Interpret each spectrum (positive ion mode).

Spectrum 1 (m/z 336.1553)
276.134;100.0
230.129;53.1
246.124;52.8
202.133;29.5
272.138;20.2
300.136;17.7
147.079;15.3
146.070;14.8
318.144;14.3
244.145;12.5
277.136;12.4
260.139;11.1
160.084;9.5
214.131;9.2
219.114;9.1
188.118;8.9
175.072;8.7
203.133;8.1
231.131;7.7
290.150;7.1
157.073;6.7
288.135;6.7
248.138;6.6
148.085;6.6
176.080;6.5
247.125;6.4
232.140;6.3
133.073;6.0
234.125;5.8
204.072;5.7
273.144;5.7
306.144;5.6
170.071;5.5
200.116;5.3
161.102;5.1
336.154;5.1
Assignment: Losses from the precursor: H2O to 318.144, C2H4O2 to 276.134, CH2O2 + H2O to 272.138. Tentative formulas, best first: C16H22N3O5+ (89% of fragment height). If right, neutral C16H21N3O5, [M+H]+. Assuming C16H22N3O5+: fragments: 318.144 C16H20N3O4+, 306.144 C15H20N3O4+, 300.136 C16H18N3O3+, 290.150 C15H20N3O3+, 288.135 C15H18N3O3+, 276.134 C14H18N3O3+, 272.138 C15H18N3O2+, 260.139 C14H18N3O2+, 248.138 C13H18N3O2+, 246.124 C13H16N3O2+, 244.145 C14H18N3O+, 230.129 C13H16N3O+, 219.114 C12H15N2O2+, 202.133 C12H16N3+, 188.118 C11H14N3+, 176.080 C9H10N3O+, 175.072 C6H11N2O4+, 170.071 C10H8N3+, 146.070 C8H8N3+. Retention time: 4.4 min.

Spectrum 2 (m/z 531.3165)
222.112;100.0 "C12H16NO3+ from *CCCNC(=O)CCc1ccc(O)c(O)c1"
293.186;76.6 "C16H25N2O3+ from *CCCCNCCCNC(=O)CCc1ccc(O)c(O)c1"
220.096;56.8 "C12H14NO3+"
291.170;38.4 "C16H23N2O3+"
163.038;26.8 "C9H7O3+"
294.188;18.0
223.114;15.6
529.302;13.0
165.054;10.6 "C9H9O3+ from *C(=O)CCc1ccc(O)c(O)c1"
221.099;9.0
292.173;8.2
531.316;6.8 "precursor"
112.111;6.7 "C7H14N+"
123.043;5.9
129.137;5.3
164.043;3.5
Assignment: Likely Kukoamine A, O=C(CCc1ccc(O)c(O)c1)NCCCNCCCCNCCCNC(=O)CCc1ccc(O)c(O)c1 (C28H42N4O6, [M+H]+). Likely class: Phenols. Estimated probability 0.72. Retention time: 4.3 min.
Ranked candidates for C28H42N4O6 [M+H]+: Kukoamine A, O=C(CCc1ccc(O)c(O)c1)NCCCNCCCCNCCCNC(=O)CCc1ccc(O)c(O)c1 (72%); Kukoamine B, NCCCN(CCCCNCCCNC(=O)CCc1ccc(O)c(O)c1)C(=O)CCc1ccc(O)c(O)c1 (21%); Kukoamine C, NCCCN(CCCCN(CCCN)C(=O)CCc1ccc(O)c(O)c1)C(=O)CCc1ccc(O)c(O)c1 (3%); not listed (4%)

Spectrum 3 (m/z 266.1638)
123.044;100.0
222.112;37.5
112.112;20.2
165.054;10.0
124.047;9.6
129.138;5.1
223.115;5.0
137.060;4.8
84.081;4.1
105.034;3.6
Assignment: By mass alone: 129.138 C7H17N2+, 112.112 C7H14N+. Retention time: 4.2 min.

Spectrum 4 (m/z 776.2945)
147.044;100.0 "C9H7O2+"
309.095;15.2 "C15H17O7+"
148.047;11.8
142.087;10.2 "C7H12NO2+"
291.086;7.9 "C15H15O6+"
468.186;7.2 "C22H30NO10+"
160.097;7.0 "C7H14NO3+"
776.294;6.6 "precursor"
165.054;5.8 "C9H9O3+"
85.029;5.7 "C4H5O2+"
119.048;4.9 "C8H7O+"
125.059;4.9 "C7H9O2+"
250.108;3.9
617.205;3.8
149.048;3.3
292.083;3.3
Assignment: C34H50NO19+; most likely C34H49NO19 as [M+H]+. No structure assigned. Likely class: Cinnamic acids and derivatives. Estimated probability 0.83. Retention time: 4.3 min.

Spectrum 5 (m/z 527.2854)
220.097;100.0 "C12H14NO3+"
291.170;58.7 "C16H23N2O3+"
163.039;46.3 "C9H7O3+"
221.098;23.0
222.112;13.7 "C12H16NO3+"
129.137;12.4
292.173;11.7
527.285;10.5 "precursor"
112.111;8.5 "C7H14N+"
317.066;8.1
293.183;7.9
164.042;7.6
509.274;4.3 "C28H37N4O5+"
525.235;3.9
147.040;3.6
265.153;3.5
127.036;3.1
179.091;3.1
Assignment: [M+H]+ of C28H38N4O6; best candidate, uncertain: O=C(C=Cc1ccc(O)c(O)c1)NCCCNCCCCNCCCNC(=O)C=Cc1ccc(O)c(O)c1. Likely class: Cinnamic acids and derivatives. Estimated probability 0.62. Retention time: 4.4 min.
Ranked candidates for C28H38N4O6 [M+H]+: O=C(C=Cc1ccc(O)c(O)c1)NCCCNCCCCNCCCNC(=O)C=Cc1ccc(O)c(O)c1 (62%); NCCCNCCCCN(CCCNC(=O)C=Cc1ccc(O)c(O)c1)C(=O)C=Cc1ccc(O)c(O)c1 (4%); NCCCN(CCCCN(CCCN)C(=O)C=Cc1ccc(O)c(O)c1)C(=O)C=Cc1ccc(O)c(O)c1 (4%); not listed (30%)

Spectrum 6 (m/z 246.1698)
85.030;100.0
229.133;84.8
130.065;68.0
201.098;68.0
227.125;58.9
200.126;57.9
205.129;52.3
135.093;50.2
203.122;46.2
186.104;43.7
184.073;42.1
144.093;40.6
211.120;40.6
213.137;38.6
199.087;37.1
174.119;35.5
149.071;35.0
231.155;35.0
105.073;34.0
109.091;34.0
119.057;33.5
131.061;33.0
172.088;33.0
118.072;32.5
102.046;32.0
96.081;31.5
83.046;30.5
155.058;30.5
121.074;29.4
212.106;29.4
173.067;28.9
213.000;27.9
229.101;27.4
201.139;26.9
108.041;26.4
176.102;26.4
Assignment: By mass alone: 96.081 C6H10N+. Retention time: 4.3 min.

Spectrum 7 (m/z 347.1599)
123.043;100.0 "C7H7O2+"
222.112;90.5 "C12H16NO3+"
293.185;30.8
111.044;24.4 "C6H7O2+"
165.053;22.5 "C9H9O3+"
200.078;18.9 "C8H12N2O4+•"
152.032;16.4
192.068;15.2
223.110;15.1
112.111;14.0
345.184;14.0
121.063;13.1
173.065;13.1
172.082;13.0
266.163;12.0
169.058;11.7
202.097;11.6 "C13H14O2+•"
190.121;11.5
245.133;11.1
195.097;11.0 "C6H15N2O5+"
347.161;11.0 "precursor"
159.089;10.9
136.076;10.7 "C8H10NO+"
268.111;10.6 "C17H16O3+•"
162.086;10.5
260.159;10.2
158.070;9.9
232.092;9.9
191.072;9.6
129.138;9.5 "C7H17N2+"
182.122;9.5
197.091;9.5 "C9H13N2O3+"
243.109;9.4
100.079;9.3
331.138;9.3
150.093;9.1
Assignment: Tentative composition C18H23N2O5+. Estimated probability 0.57. Retention time: 4.2 min.

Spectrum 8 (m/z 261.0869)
170.059;100.0 "C11H8NO+"
142.065;28.3 "C10H8N+"
188.070;16.9 "C11H10NO2+"
171.063;11.1
115.054;7.4 "C9H7+"
160.077;5.0 "C10H10NO+"
145.077;4.9 "C9H9N2+"
143.068;4.8
189.072;3.7
Assignment: [M+H]+ of C13H12N2O4; best candidate, uncertain: O=C(O)C1Cc2c([nH]c3ccccc23)C(C(=O)O)N1. Estimated probability 0.58. Retention time: 4.4 min.
Ranked candidates for C13H12N2O4 [M+H]+: O=C(O)C1Cc2c([nH]c3ccccc23)C(C(=O)O)N1 (58%); not listed (42%)

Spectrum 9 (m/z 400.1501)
340.129;100.0 "C18H18N3O4+"
294.122;30.5 "C17H16N3O2+"
310.119;19.5 "C17H16N3O3+"
266.131;16.6 "C18H18O2+•"
341.133;15.8
382.140;15.7 "C20H20N3O5+"
176.082;15.0 "C9H10N3O+"
146.071;11.4 "C8H8N3+"
148.082;11.2
336.131;10.7
364.127;10.3 "C20H18N3O4+"
296.135;8.4
324.130;8.1
318.123;7.9 "C19H16N3O2+"
200.083;7.3 "C11H10N3O+"
295.124;7.3
188.085;7.2
312.137;7.2
352.129;7.0 "C19H18N3O4+"
224.002;7.0
354.147;6.9
172.084;6.6
267.130;6.4
251.095;6.2
322.112;6.2
222.116;6.1
342.131;6.0
160.087;5.9 "C9H10N3+"
137.056;5.7 "C3H9N2O4+"
268.145;5.5 "C16H18N3O+"
221.122;5.4
123.046;5.3
163.038;5.3
147.042;5.2
187.081;5.2
192.103;5.2
Assignment: C20H22N3O6+; most likely C20H21N3O6 as [M+H]+. No structure assigned. Estimated probability 0.85. Retention time: 4.3 min.

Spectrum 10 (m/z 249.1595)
249.160;100.0 "precursor"
137.107;11.2 "C8H13N2+"
231.150;10.4 "C14H19N2O+"
205.134;8.0 "C12H17N2O+"
232.157;5.8 "C14H20N2O+•"
247.145;5.2
187.123;4.8 "C12H15N2+"
149.104;4.3
176.129;4.2 "C11H16N2+•"
188.130;4.0 "C12H16N2+•"
174.120;3.6
177.138;3.6 "C11H17N2+"
163.086;3.6 "C9H11N2O+"
202.145;3.5 "C13H18N2+•"
201.137;3.4 "C13H17N2+"
213.136;3.2
189.136;3.2
203.151;3.0
179.116;2.7
204.174;2.5
173.101;2.5
181.101;2.2
93.075;2.2
149.068;2.2
163.141;2.1
163.123;2.0 "C10H15N2+"
150.084;2.0
147.093;2.0 "C9H11N2+"
203.117;1.9 "C12H15N2O+"
179.153;1.9
95.047;1.9
110.097;1.9 "C7H12N+"
138.102;1.8
91.055;1.8 "C7H7+"
193.057;1.8
221.128;1.8 "C12H17N2O2+"
Assignment: Tentative composition C14H21N2O2+. Estimated probability 0.69. Retention time: 4.5 min.

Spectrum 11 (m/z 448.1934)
259.119;100.0
448.191;38.0
284.114;27.6
302.124;26.5 "C14H16N5O3+"
406.171;21.5 "C18H24N5O6+"
260.121;19.9
301.140;12.6
230.090;7.9
285.115;7.4
407.173;5.6
134.058;5.2
303.125;4.9
216.111;4.4
431.164;4.0
319.153;3.8
202.098;3.8
120.040;3.3
277.129;3.2
Assignment: [M+H]+ of C19H25N7O6; best candidate, uncertain: NC1=NC2NCC(CNc3ccc(C(=O)NC(CCC(=O)O)C(=O)O)cc3)NC2C(=O)N1. Likely class: Carboxylic acids and derivatives. Estimated probability 0.57. Retention time: 4.4 min.
Ranked candidates for C19H25N7O6 [M+H]+: NC1=NC2NCC(CNc3ccc(C(=O)NC(CCC(=O)O)C(=O)O)cc3)NC2C(=O)N1 (57%); not listed (43%)

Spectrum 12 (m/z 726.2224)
163.039;100.0 "C9H7O3+"
355.102;19.0 "C16H19O9+"
164.041;12.7
356.103;3.4
Assignment: C32H40NO18+; most likely C32H36O18 as [M+NH4]+. No structure assigned. This scan alone may not settle the call. Estimated probability 0.83. Retention time: 4.5 min.

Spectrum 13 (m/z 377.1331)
272.091;100.0 "C15H14NO4+"
300.086;95.8 "C16H14NO5+"
165.055;90.4 "C9H9O3+"
274.108;74.3 "C15H16NO4+"
123.044;72.0 "C7H7O2+"
147.044;54.2 "C9H7O2+"
144.079;51.6 "C10H10N+"
119.048;41.5 "C8H7O+"
342.095;40.9 "C18H16NO6+"
160.039;38.0 "C9H6NO2+"
324.087;37.0 "C18H14NO5+"
228.102;36.0 "C14H14NO2+"
299.101;30.6 "C16H15N2O4+"
301.089;28.4
163.039;26.7 "C9H7O3+"
314.104;25.9 "C17H16NO5+"
150.051;20.5
218.065;20.4 "C8H12NO6+"
95.048;20.0 "C6H7O+"
172.059;18.6 "C7H10NO4+"
254.079;16.2 "C15H12NO3+"
110.059;15.8 "C6H8NO+"
108.047;15.7
107.049;15.5 "C7H7O+"
136.036;15.3
200.109;15.3
244.096;14.9 "C14H14NO3+"
273.092;14.6
215.052;13.0
148.051;12.6 "C9H8O2+•"
91.053;12.5 "C7H7+"
198.093;12.3
359.071;11.9
126.054;11.7 "C6H8NO2+"
317.109;11.6
186.095;11.3
Assignment: Tentative composition C18H21N2O7+. Estimated probability 0.82. Retention time: 4.5 min.

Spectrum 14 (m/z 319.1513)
277.129;100.0 "C13H17N4O3+"
231.077;58.6 "C12H11N2O3+"
259.120;46.8 "C13H15N4O2+"
302.125;33.5 "C14H16N5O3+"
284.114;32.3 "C14H14N5O2+"
233.138;19.7 "C12H17N4O+"
150.053;14.5 "C6H6N4O+•"
163.083;14.4 "C4H11N4O3+"
151.060;14.4
132.042;14.1 "C6H4N4+•"
257.101;14.1 "C13H13N4O2+"
319.149;13.8 "precursor"
242.086;12.9
219.069;12.7
111.054;12.0
126.063;11.6
261.117;10.6
120.043;9.9
233.093;9.9 "C12H13N2O3+"
232.081;9.7
258.085;9.7
278.136;9.5
127.072;9.4
260.121;9.2
187.088;9.1
176.070;8.9 "C10H10NO2+"
118.086;8.5 "C5H12NO2+"
203.081;8.5 "C11H11N2O2+"
202.096;8.1
218.089;7.9
235.104;7.2
230.093;6.7 "C12H12N3O2+"
134.059;6.6
189.066;6.4 "C10H9N2O2+"
190.042;6.4
220.107;6.3 "C11H14N3O2+"
Assignment: Tentative composition C14H19N6O3+. Estimated probability 0.74. Retention time: 4.4 min.

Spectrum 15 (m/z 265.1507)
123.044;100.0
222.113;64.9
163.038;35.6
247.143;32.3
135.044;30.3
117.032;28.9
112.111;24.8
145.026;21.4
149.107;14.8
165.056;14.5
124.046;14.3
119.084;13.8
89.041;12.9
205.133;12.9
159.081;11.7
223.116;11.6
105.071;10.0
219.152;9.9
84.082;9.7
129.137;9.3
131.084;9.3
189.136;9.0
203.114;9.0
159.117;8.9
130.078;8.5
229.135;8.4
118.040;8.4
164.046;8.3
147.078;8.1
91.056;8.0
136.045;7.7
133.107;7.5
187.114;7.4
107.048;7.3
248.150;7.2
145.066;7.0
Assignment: By mass alone: 129.137 C7H17N2+, 112.111 C7H14N+. Retention time: 4.3 min.

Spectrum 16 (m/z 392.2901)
177.055;100.0 "C10H9O3+"
145.028;41.9 "C9H5O2+"
100.113;27.0 "C6H14N+"
392.291;15.6 "precursor"
222.111;9.6 "C12H16NO3+"
178.057;7.6
202.087;6.8 "C12H12NO2+"
323.135;6.7
89.040;5.9
187.084;5.5
126.126;5.3
390.186;5.0
136.072;4.9 "C3H10N3O3+"
376.180;4.8
255.171;4.8 "C13H23N2O3+"
216.244;4.5 "C12H30N3+"
123.045;4.4 "C7H7O2+"
218.097;4.3
200.071;4.2 "C12H10NO2+"
285.113;4.1
149.058;4.1
314.108;4.1
293.185;4.1 "C16H25N2O3+"
153.062;4.0
230.137;4.0
129.137;3.9
247.111;3.9
373.171;3.9
240.099;3.7
101.122;3.7
201.099;3.7
287.162;3.7
146.031;3.7
132.081;3.6
148.081;3.6
256.096;3.6
Assignment: C22H38N3O3+; most likely C22H37N3O3 as [M+H]+. No structure assigned. This scan alone may not settle the call. Estimated probability 0.91. Retention time: 4.2 min.
Ranked candidates for C22H37N3O3 [M+H]+: COc1cc(C=CC(=O)N(CCCCN(C)C)CCCCN(C)C)ccc1O (in silico) (19%); not listed (81%)

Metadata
Species: Solanum tuberosum
Acquired on: maXis Impact
Preparation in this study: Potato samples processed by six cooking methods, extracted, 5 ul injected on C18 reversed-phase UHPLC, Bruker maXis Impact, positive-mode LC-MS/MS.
This injection: treatment: Fries; flesh color: Purple; material: potato tuber; strain: All Blue; method: C18 reversed-phase, positive polarity, maXis Impact
Title: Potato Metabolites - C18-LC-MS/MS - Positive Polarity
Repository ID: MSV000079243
